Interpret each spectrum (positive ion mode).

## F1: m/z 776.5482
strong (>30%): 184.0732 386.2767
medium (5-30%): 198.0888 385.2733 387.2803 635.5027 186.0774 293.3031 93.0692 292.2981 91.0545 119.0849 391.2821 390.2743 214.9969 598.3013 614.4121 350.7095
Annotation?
Ion formula probably C45H77NO7P+. The selected precursor is its M+2 isotope peak. Estimated probability 0.84. tR 55.0 min.

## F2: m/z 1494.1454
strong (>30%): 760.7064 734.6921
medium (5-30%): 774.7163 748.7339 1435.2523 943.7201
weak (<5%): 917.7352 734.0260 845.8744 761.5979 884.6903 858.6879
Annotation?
Ion formula probably C80H164N2NaO16P2+. Another ion of the same compound would help confirm this. Much of the strong signal is not assigned to this ion. tR 55.1 min.

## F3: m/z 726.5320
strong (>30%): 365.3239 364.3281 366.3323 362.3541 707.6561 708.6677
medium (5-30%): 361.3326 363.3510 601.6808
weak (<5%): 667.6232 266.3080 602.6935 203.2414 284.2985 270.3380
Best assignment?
Ion formula probably C41H75NO7P+. The selected precursor is its M+2 isotope peak. tR 55.2 min.

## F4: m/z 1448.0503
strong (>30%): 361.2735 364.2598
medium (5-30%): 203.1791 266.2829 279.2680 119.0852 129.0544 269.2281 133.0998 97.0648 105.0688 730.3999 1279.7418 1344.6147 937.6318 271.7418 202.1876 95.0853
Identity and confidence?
Likely the lipid PE O-36:5 (C41H74NO7P, [2M+H]+). Another ion of the same compound would help confirm this. Estimated probability 0.87. tR 55.3 min.
Peaks:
364.2598: C18H39NO4P+
361.2735: C23H37O3+
279.2680: C19H35O+
203.1791: C15H23+
129.0544: C6H9O3+
119.0852: C9H11+
97.0648: C6H9O+
95.0853: C7H11+

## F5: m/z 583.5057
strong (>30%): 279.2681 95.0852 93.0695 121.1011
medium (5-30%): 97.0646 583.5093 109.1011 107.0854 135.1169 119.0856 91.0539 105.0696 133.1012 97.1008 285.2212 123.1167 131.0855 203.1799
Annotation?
Ion formula probably C39H67O3+. Estimated probability 0.51. tR 55.3 min.
Peaks:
583.5093: precursor
285.2212: C20H29O+
279.2681: C19H35O+
203.1799: C15H23+
135.1169: C10H15+
133.1012: C10H13+
131.0855: C10H11+
123.1167: C9H15+
121.1011: C9H13+
119.0856: C9H11+
109.1011: C8H13+
107.0854: C8H11+
105.0696: C8H9+
97.1008: C7H13+
97.0646: C6H9O+
95.0852: C7H11+
93.0695: C7H9+
91.0539: C7H7+

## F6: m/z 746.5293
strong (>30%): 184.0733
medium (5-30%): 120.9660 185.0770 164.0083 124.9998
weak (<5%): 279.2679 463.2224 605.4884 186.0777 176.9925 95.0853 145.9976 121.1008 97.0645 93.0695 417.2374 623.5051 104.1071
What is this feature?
Tentatively the lipid PC 32:2;O (C40H76NO9P, [M+H]+). Estimated probability 0.65. tR 55.4 min.
Peaks:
279.2679: C19H35O+
184.0733: C5H15NO4P+
124.9998: C2H6O4P+

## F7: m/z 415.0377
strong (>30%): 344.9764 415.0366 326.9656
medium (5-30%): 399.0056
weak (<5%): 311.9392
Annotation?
Likely inorganic or metal-containing ion. Estimated probability 0.80. tR 55.5 min.

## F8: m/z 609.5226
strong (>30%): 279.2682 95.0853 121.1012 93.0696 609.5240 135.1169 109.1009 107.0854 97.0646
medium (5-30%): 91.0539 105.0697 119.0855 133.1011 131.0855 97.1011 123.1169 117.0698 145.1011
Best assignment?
Ranked ion formulas (unconfirmed): C41H69O3+, score 0.88. If right, neutral C41H68O3, [M+H]+. Under C41H69O3+: main product ions: 279.2682 C19H35O+, 145.1011 C11H13+, 135.1169 C10H15+, 133.1011 C10H13+, 131.0855 C10H11+, 123.1169 C9H15+, 121.1012 C9H13+, 119.0855 C9H11+, 117.0698 C9H9+, 109.1009 C8H13+, 107.0854 C8H11+, 105.0697 C8H9+, 97.1011 C7H13+, 97.0646 C6H9O+, 95.0853 C7H11+, 93.0696 C7H9+, 91.0539 C7H7+. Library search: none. tR 55.6 min.

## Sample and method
Source: Homo sapiens
Mass spectrometer: LTQ Orbitrap Velos
Study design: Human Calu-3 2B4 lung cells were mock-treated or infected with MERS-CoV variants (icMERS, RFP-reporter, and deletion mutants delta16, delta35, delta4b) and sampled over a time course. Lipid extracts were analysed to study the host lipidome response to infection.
Material: Calu-3 2B4 cells
Time: 12 hours
Method: lipidomics, positive mode
Treatment: MERS-CoV expressing RFP infection
Data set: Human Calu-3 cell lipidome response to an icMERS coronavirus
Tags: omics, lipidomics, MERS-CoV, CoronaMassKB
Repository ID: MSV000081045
